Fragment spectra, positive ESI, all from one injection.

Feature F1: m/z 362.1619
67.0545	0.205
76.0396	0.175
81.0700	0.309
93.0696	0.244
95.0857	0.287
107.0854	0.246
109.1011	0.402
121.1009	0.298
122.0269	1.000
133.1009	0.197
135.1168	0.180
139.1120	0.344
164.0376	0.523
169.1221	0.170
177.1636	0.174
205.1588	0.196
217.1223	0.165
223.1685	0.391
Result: C16H28NO6S+; most likely C16H27NO6S as [M+H]+. No structure assigned. This scan alone may not settle the call. (p = 0.74). Elutes at 3.4 min.
Annotated peaks: m/z 67.0545 C5H7+ | m/z 76.0396 C2H6NO2+ | m/z 81.0700 C6H9+ | m/z 93.0696 C7H9+ | m/z 95.0857 C7H11+ | m/z 107.0854 C8H11+ | m/z 109.1011 C8H13+ | m/z 121.1009 C9H13+ | m/z 122.0269 C3H8NO2S+ | m/z 133.1009 C10H13+ | m/z 135.1168 C10H15+ | m/z 139.1120 C9H15O+ | m/z 164.0376 C5H10NO3S+ | m/z 169.1221 C10H17O2+ | m/z 177.1636 C13H21+ | m/z 205.1588 C14H21O+ | m/z 217.1223 C14H17O2+ | m/z 223.1685 C14H23O2+

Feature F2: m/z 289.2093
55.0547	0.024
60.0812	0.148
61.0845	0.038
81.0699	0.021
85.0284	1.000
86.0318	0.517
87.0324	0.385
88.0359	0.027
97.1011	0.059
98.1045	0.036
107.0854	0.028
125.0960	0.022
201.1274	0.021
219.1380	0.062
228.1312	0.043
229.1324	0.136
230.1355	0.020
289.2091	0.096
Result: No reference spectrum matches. No formula scored well. Fragments with one fitting formula: 85.0284 C4H5O2+, 60.0812 C3H10N+. Elutes at 3.4 min.

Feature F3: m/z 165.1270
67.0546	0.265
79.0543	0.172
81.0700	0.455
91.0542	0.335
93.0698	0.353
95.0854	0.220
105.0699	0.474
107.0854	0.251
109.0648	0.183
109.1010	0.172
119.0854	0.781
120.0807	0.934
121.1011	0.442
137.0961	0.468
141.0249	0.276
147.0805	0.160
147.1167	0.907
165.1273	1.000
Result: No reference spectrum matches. No formula scored well. Precursor loses H2O to 147.1167, C2H4 to 137.0961, C2H6O to 119.0854, C4H8 to 109.0648. Fragments with one fitting formula: 147.1167 C11H15+, 137.0961 C9H13O+, 121.1011 C9H13+, 120.0807 C8H10N+, 119.0854 C9H11+, 109.1010 C8H13+, 109.0648 C7H9O+, 107.0854 C8H11+, 105.0699 C8H9+, 95.0854 C7H11+, 93.0698 C7H9+, 91.0542 C7H7+, 81.0700 C6H9+, 79.0543 C6H7+, 67.0546 C5H7+. Elutes at 3.4 min.

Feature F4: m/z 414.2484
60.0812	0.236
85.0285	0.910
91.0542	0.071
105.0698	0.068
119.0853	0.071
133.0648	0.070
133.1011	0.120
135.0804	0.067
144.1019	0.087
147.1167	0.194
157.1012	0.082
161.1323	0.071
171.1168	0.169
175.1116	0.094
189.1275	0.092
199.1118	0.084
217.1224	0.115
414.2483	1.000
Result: Tentatively the lipid CAR 14:3;O3 (C21H35NO7, [M+H]+). (p = 0.54). Elutes at 3.4 min.
Annotated peaks: m/z 60.0812 C3H10N+ | m/z 85.0285 C4H5O2+ | m/z 91.0542 C7H7+ | m/z 105.0698 C8H9+ | m/z 119.0853 C9H11+ | m/z 133.0648 C9H9O+ | m/z 133.1011 C10H13+ | m/z 135.0804 C9H11O+ | m/z 144.1019 C7H14NO2+ | m/z 147.1167 C11H15+ | m/z 157.1012 C12H13+ | m/z 161.1323 C12H17+ | m/z 171.1168 C13H15+ | m/z 175.1116 C12H15O+ | m/z 189.1275 C13H17O+ | m/z 199.1118 C14H15O+ | m/z 217.1224 C14H17O2+ | m/z 414.2483 C21H36NO7+ precursor

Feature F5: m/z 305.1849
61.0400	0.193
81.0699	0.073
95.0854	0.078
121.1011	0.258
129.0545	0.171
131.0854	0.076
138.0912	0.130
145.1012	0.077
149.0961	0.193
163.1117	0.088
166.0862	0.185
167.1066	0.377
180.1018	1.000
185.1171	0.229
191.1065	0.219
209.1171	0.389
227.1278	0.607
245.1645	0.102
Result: Ion formula C17H25N2O3+; adduct and structure open. This scan alone may not settle the call. (p = 0.93). Elutes at 3.4 min.
Annotated peaks: m/z 81.0699 C6H9+ | m/z 95.0854 C7H11+ | m/z 121.1011 C9H13+ | m/z 129.0545 C6H9O3+ | m/z 131.0854 C10H11+ | m/z 138.0912 C8H12NO+ | m/z 145.1012 C11H13+ | m/z 149.0961 C10H13O+ | m/z 163.1117 C11H15O+ | m/z 166.0862 C9H12NO2+ | m/z 167.1066 C10H15O2+ | m/z 180.1018 C10H14NO2+ | m/z 185.1171 C10H17O3+ | m/z 191.1065 C12H15O2+ | m/z 209.1171 C12H17O3+ (C5H8N2 lost) | m/z 245.1645 C15H21N2O+ (C2H4O2 lost)

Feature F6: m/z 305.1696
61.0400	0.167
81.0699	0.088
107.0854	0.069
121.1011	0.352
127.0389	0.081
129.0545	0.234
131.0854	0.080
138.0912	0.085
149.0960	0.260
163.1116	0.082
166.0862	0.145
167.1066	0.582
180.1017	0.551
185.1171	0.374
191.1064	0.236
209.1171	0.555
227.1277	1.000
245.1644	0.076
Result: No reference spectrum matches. Formula candidates: C13H25N2O6+ 0.39. Fragments with one fitting formula: 163.1116 C11H15O+, 149.0960 C10H13O+, 138.0912 C8H12NO+, 131.0854 C10H11+, 129.0545 C6H9O3+, 127.0389 C6H7O3+, 121.1011 C9H13+, 107.0854 C8H11+, 81.0699 C6H9+. Elutes at 3.4 min.

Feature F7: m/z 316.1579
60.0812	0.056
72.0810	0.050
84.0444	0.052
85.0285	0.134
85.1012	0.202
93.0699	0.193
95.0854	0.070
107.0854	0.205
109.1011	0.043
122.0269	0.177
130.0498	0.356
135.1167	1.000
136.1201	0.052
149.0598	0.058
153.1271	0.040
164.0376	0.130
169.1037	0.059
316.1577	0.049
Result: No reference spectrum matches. Formula candidates: C15H26NO4S+ 0.70. Top candidate: [M+H]+ of C15H25NO4S. Assuming C15H26NO4S+: fragment formulas: 169.1037 C10H17S+, 164.0376 C5H10NO3S+, 149.0598 C9H9O2+, 135.1167 C10H15+, 130.0498 C5H8NO3+, 122.0269 C3H8NO2S+, 109.1011 C8H13+, 107.0854 C8H11+, 95.0854 C7H11+, 93.0699 C7H9+, 85.1012 C6H13+, 85.0285 C4H5O2+, 84.0444 C4H6NO+, 72.0810 C4H10N+, 60.0812 C3H10N+. Elutes at 3.4 min.

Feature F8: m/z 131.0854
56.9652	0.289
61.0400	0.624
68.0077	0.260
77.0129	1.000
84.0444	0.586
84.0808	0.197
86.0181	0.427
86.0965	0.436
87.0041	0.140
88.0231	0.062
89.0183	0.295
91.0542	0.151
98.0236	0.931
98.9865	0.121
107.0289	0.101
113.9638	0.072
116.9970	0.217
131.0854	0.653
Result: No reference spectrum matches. No formula scored well. Fragments with one fitting formula: 91.0542 C7H7+. Elutes at 3.4 min.

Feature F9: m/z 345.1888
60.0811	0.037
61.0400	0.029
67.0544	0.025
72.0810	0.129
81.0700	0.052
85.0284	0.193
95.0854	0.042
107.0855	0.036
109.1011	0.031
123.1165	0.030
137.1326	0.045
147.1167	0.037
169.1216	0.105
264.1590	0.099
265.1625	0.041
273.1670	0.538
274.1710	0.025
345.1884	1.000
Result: C15H30NaO7+; most likely C15H30O7 as [M+Na]+. No structure assigned. Likely class: Organooxygen compounds. This ion alone may not settle the call. (p = 0.87). Elutes at 3.4 min.
Annotated peaks: m/z 67.0544 C5H7+ | m/z 81.0700 C6H9+ | m/z 85.0284 C4H5O2+ | m/z 95.0854 C7H11+ | m/z 107.0855 C8H11+ | m/z 109.1011 C8H13+ | m/z 123.1165 C9H15+ | m/z 137.1326 C10H17+ | m/z 147.1167 C11H15+ | m/z 169.1216 C10H17O2+ | m/z 273.1670 C12H26NaO5+ (C3H4O2 lost) | m/z 345.1884 C15H30NaO7+ precursor

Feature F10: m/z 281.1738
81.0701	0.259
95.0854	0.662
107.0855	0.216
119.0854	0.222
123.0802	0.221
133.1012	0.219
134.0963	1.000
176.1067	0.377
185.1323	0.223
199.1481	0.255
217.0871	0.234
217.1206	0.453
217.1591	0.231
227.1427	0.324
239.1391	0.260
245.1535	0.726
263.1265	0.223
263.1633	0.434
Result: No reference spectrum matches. Formula candidates: C10H26N4O3P+ 0.45. Precursor loses H2O to 263.1633, 2 H2O to 245.1535, 3 H2O to 227.1427, CH2O2 + H2O to 217.1591. Fragments with one fitting formula: 134.0963 C9H12N+, 133.1012 C10H13+, 123.0802 C8H11O+, 119.0854 C9H11+, 107.0855 C8H11+, 95.0854 C7H11+, 81.0701 C6H9+. Elutes at 3.4 min.

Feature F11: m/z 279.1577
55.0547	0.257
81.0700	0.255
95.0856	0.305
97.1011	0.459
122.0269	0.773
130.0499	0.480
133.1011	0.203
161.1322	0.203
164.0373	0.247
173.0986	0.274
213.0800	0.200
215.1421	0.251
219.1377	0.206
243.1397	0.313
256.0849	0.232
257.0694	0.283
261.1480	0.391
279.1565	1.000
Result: Ion formula probably C14H24NaO4+. This ion alone may not settle the call. (p = 0.79). Elutes at 3.4 min.
Annotated peaks: m/z 55.0547 C4H7+ | m/z 81.0700 C6H9+ | m/z 95.0856 C7H11+ | m/z 97.1011 C7H13+ | m/z 133.1011 C10H13+ | m/z 161.1322 C12H17+ | m/z 219.1377 C14H19O2+ (H5NaO2 lost) | m/z 279.1565 C14H24NaO4+ precursor

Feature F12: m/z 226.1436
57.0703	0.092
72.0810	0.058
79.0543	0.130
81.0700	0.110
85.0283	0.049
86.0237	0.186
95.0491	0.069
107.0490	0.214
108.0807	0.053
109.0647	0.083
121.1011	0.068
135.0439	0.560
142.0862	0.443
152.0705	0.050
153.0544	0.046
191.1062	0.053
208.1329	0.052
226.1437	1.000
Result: Ion formula C12H20NO3+; adduct and structure open. (p = 0.99). Elutes at 3.4 min.
Annotated peaks: m/z 57.0703 C4H9+ | m/z 72.0810 C4H10N+ | m/z 79.0543 C6H7+ | m/z 81.0700 C6H9+ | m/z 85.0283 C4H5O2+ | m/z 86.0237 C3H4NO2+ | m/z 95.0491 C6H7O+ | m/z 107.0490 C7H7O+ | m/z 108.0807 C7H10N+ | m/z 109.0647 C7H9O+ | m/z 121.1011 C9H13+ | m/z 142.0862 C7H12NO2+ (C5H8O lost) | m/z 152.0705 C8H10NO2+ (C4H10O lost) | m/z 153.0544 C8H9O3+ (C4H11N lost) | m/z 191.1062 C12H15O2+ (H2O + NH3 lost) | m/z 208.1329 C12H18NO2+ (H2O lost) | m/z 226.1437 C12H20NO3+ precursor

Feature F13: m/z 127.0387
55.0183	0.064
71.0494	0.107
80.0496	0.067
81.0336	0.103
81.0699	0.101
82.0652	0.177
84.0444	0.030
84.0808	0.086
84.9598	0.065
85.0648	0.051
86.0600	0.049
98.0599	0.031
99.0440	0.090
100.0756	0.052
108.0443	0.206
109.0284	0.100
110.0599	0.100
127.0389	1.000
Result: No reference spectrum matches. No formula scored well. Precursor loses H2O to 109.0284, CO to 99.0440, CH2O2 to 81.0336. Fragments with one fitting formula: 109.0284 C6H5O2+, 99.0440 C5H7O2+, 81.0336 C5H5O+, 71.0494 C4H7O+, 55.0183 C3H3O+. Elutes at 3.4 min.

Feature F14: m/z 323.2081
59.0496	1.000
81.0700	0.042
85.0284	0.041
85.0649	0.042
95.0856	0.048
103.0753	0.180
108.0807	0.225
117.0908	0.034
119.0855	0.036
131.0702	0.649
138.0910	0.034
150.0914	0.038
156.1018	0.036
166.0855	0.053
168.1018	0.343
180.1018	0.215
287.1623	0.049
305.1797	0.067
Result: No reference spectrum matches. Formula candidates: C16H27N4O3+ 0.18. Fragments with one fitting formula: 131.0702 C6H11O3+, 108.0807 C7H10N+, 103.0753 C5H11O2+, 59.0496 C3H7O+. Elutes at 3.5 min.

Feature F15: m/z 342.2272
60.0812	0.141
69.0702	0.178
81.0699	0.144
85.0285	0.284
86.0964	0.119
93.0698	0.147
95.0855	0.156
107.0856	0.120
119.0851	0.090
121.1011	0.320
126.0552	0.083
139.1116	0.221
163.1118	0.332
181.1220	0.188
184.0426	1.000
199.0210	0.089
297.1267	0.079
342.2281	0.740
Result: Ion formula C18H32NO5+; adduct and structure open. This ion alone may not settle the call. (p = 0.93). Elutes at 3.5 min.
Annotated peaks: m/z 60.0812 C3H10N+ | m/z 69.0702 C5H9+ | m/z 81.0699 C6H9+ | m/z 85.0285 C4H5O2+ | m/z 86.0964 C5H12N+ | m/z 93.0698 C7H9+ | m/z 95.0855 C7H11+ | m/z 107.0856 C8H11+ | m/z 119.0851 C9H11+ | m/z 121.1011 C9H13+ | m/z 126.0552 C6H8NO2+ | m/z 139.1116 C9H15O+ | m/z 163.1118 C11H15O+ | m/z 181.1220 C11H17O2+ | m/z 342.2281 C18H32NO5+ precursor

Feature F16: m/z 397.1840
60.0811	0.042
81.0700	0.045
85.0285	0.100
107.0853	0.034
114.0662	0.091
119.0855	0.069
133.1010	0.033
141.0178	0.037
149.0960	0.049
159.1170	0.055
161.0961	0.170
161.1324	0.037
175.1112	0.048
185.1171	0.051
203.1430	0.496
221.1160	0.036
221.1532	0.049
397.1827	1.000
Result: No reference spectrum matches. No formula scored well. Fragments with one fitting formula: 161.1324 C12H17+, 159.1170 C12H15+, 149.0960 C10H13O+, 133.1010 C10H13+, 119.0855 C9H11+, 114.0662 C4H8N3O+, 107.0853 C8H11+, 85.0285 C4H5O2+, 81.0700 C6H9+, 60.0811 C3H10N+. Elutes at 3.5 min.

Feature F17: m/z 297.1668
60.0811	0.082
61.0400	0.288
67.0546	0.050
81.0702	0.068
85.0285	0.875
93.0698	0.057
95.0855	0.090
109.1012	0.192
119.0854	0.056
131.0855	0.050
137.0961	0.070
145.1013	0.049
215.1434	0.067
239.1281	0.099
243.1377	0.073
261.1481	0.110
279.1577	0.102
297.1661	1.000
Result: C14H26NaO5+; most likely C14H26O5 as [M+Na]+. No structure assigned. This ion alone may not settle the call. (p = 0.89). Elutes at 3.5 min.
Annotated peaks: m/z 67.0546 C5H7+ | m/z 81.0702 C6H9+ | m/z 85.0285 C4H5O2+ | m/z 93.0698 C7H9+ | m/z 95.0855 C7H11+ | m/z 109.1012 C8H13+ | m/z 119.0854 C9H11+ | m/z 131.0855 C10H11+ | m/z 137.0961 C9H13O+ | m/z 145.1013 C11H13+ | m/z 279.1577 C14H24NaO4+ (H2O lost) | m/z 297.1661 C14H26NaO5+ precursor

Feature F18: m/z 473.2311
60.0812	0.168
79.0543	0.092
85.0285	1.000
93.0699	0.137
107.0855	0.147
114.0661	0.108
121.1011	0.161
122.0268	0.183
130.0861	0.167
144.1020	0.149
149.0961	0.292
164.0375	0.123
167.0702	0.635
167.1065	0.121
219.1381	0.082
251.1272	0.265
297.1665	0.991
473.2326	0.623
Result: Ion formula probably C22H37N2O7S+. (p = 0.78). Elutes at 3.5 min.
Ranked candidates for C22H36N2O7S [M+H]+: CCC=CCC=CC(CC(=O)OC(CC(=O)[O-])C[N+](C)(C)C)SCC(NC(C)=O)C(=O)O (in silico) 0.13 | none of these 0.87
Annotated peaks: m/z 60.0812 C3H10N+ | m/z 79.0543 C6H7+ | m/z 85.0285 C4H5O2+ | m/z 93.0699 C7H9+ | m/z 107.0855 C8H11+ | m/z 121.1011 C9H13+ | m/z 122.0268 C3H8NO2S+ | m/z 130.0861 C6H12NO2+ | m/z 144.1020 C7H14NO2+ | m/z 149.0961 C10H13O+ | m/z 164.0375 C5H10NO3S+ | m/z 167.0702 C9H11O3+ | m/z 167.1065 C10H15O2+ | m/z 219.1381 C14H19O2+ | m/z 251.1272 C14H19O4+ | m/z 473.2326 C22H37N2O7S+ precursor

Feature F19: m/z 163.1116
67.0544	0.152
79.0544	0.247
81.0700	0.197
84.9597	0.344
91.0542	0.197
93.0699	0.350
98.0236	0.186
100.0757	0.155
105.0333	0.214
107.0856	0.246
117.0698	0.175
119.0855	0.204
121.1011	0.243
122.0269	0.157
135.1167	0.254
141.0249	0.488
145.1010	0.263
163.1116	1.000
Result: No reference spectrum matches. No formula scored well. Precursor loses H2O to 145.1010, CO to 135.1167, C2H2O to 121.1011, C2H6O to 117.0698. Fragments with one fitting formula: 145.1010 C11H13+, 135.1167 C10H15+, 121.1011 C9H13+, 119.0855 C9H11+, 117.0698 C9H9+, 107.0856 C8H11+, 93.0699 C7H9+, 91.0542 C7H7+, 81.0700 C6H9+, 79.0544 C6H7+, 67.0544 C5H7+. Elutes at 3.5 min.

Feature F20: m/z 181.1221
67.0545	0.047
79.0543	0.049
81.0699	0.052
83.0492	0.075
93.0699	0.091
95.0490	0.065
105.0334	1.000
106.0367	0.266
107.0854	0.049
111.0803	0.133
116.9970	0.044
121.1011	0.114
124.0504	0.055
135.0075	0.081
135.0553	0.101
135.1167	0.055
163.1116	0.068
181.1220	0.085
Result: Ion formula C11H17O2+; adduct and structure open. May be an in-source fragment. Some main peaks are unassigned, so the spectrum may be mixed. Elutes at 3.5 min.

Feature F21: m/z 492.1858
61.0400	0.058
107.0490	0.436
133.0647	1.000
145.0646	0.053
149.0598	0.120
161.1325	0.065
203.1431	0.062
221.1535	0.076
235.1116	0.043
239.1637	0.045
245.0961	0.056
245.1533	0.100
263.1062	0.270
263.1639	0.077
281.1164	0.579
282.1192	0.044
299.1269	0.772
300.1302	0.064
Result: [M+NH4]+ of C24H26O10; a weak lead is Enterolactone 3''-glucuronide, O=C1OCC(Cc2cccc(OC3OC(C(=O)O)C(O)C(O)C3O)c2)C1Cc1cccc(O)c1 or something close to it. (p = 0.50). Elutes at 3.5 min.
Ranked candidates for C24H26O10 [M+NH4]+: Enterolactone 3''-glucuronide, O=C1OCC(Cc2cccc(OC3OC(C(=O)O)C(O)C(O)C3O)c2)C1Cc1cccc(O)c1 0.07 | Enterolactone 3'-glucuronide, O=C1OCC(Cc2cccc(O)c2)C1Cc1cccc(OC2OC(C(=O)O)C(O)C(O)C2O)c1 0.07 | none of these 0.86
Annotated peaks: m/z 107.0490 C7H7O+ | m/z 133.0647 C9H9O+ | m/z 145.0646 C10H9O+ | m/z 149.0598 C9H9O2+ | m/z 161.1325 C12H17+ | m/z 203.1431 C14H19O+ | m/z 221.1535 C14H21O2+ | m/z 235.1116 C17H15O+ | m/z 239.1637 C14H23O3+ | m/z 245.0961 C18H13O+ | m/z 245.1533 C16H21O2+ | m/z 263.1062 C18H15O2+ | m/z 263.1639 C16H23O3+ | m/z 281.1164 C18H17O3+ | m/z 299.1269 C18H19O4+

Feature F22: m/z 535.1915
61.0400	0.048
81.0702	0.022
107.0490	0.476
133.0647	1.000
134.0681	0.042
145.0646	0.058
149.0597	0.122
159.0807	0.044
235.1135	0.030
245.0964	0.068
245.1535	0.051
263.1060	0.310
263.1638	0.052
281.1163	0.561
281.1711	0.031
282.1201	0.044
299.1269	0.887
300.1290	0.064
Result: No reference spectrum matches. Formula candidates: C25H31N2O11+ 0.51. Assuming C25H31N2O11+: fragments: 299.1269 C18H19O4+, 281.1163 C18H17O3+, 263.1638 C16H23O3+, 263.1060 C18H15O2+, 245.1535 C16H21O2+, 245.0964 C18H13O+, 159.0807 C11H11O+, 149.0597 C9H9O2+, 145.0646 C10H9O+, 133.0647 C9H9O+, 107.0490 C7H7O+. Elutes at 3.5 min.

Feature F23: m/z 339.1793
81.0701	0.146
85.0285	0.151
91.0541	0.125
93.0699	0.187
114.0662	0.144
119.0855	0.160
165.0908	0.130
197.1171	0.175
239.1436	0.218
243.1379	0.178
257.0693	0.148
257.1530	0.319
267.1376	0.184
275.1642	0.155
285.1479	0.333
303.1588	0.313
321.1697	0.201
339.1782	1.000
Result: C18H27O6+; most likely C18H26O6 as [M+H]+. No structure assigned. (p = 0.83). Elutes at 3.5 min.
Annotated peaks: m/z 81.0701 C6H9+ | m/z 85.0285 C4H5O2+ | m/z 91.0541 C7H7+ | m/z 93.0699 C7H9+ | m/z 119.0855 C9H11+ | m/z 165.0908 C10H13O2+ | m/z 197.1171 C11H17O3+ | m/z 239.1436 C17H19O+ | m/z 243.1379 C16H19O2+ (C2H8O4 lost) | m/z 257.1530 C17H21O2+ (CH6O4 lost) | m/z 267.1376 C18H19O2+ (H8O4 lost) | m/z 275.1642 C17H23O3+ (CH2O2 + H2O lost) | m/z 285.1479 C18H21O3+ (3 H2O lost) | m/z 303.1588 C18H23O4+ (2 H2O lost) | m/z 321.1697 C18H25O5+ (H2O lost) | m/z 339.1782 C18H27O6+ precursor

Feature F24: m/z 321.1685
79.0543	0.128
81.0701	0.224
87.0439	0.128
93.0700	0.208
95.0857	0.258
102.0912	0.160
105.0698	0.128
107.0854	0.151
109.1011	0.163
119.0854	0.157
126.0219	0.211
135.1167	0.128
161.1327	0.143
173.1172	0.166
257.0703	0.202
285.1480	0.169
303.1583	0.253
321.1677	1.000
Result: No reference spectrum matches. No formula scored well. Precursor loses H2O to 303.1583, 2 H2O to 285.1480. Fragments with one fitting formula: 173.1172 C9H17O3+, 161.1327 C12H17+, 135.1167 C10H15+, 119.0854 C9H11+, 109.1011 C8H13+, 107.0854 C8H11+, 105.0698 C8H9+, 102.0912 C5H12NO+, 95.0857 C7H11+, 93.0700 C7H9+, 87.0439 C4H7O2+, 81.0701 C6H9+, 79.0543 C6H7+. Elutes at 3.5 min.

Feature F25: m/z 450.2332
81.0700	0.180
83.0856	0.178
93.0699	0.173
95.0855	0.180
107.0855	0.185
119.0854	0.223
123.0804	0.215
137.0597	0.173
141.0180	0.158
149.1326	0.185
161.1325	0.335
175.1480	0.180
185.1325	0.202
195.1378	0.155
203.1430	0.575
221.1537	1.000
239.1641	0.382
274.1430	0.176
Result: Ion formula probably C20H36NO10+. (p = 0.51). Elutes at 3.5 min.
Annotated peaks: m/z 81.0700 C6H9+ | m/z 83.0856 C6H11+ | m/z 93.0699 C7H9+ | m/z 95.0855 C7H11+ | m/z 107.0855 C8H11+ | m/z 119.0854 C9H11+ | m/z 123.0804 C8H11O+ | m/z 137.0597 C8H9O2+ | m/z 141.0180 C6H5O4+ | m/z 149.1326 C11H17+ | m/z 161.1325 C12H17+ | m/z 175.1480 C13H19+ | m/z 185.1325 C14H17+ | m/z 195.1378 C12H19O2+ | m/z 203.1430 C14H19O+ | m/z 221.1537 C14H21O2+ | m/z 239.1641 C14H23O3+

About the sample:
Organism or sample type: Homo sapiens
Instrument: Q Exactive
Material: urine
Method: C18 RP-UHPLC, positive mode, Q Exactive
Project: IIN - Seed Urine Data
Keywords: Urine, Diabetes, Human
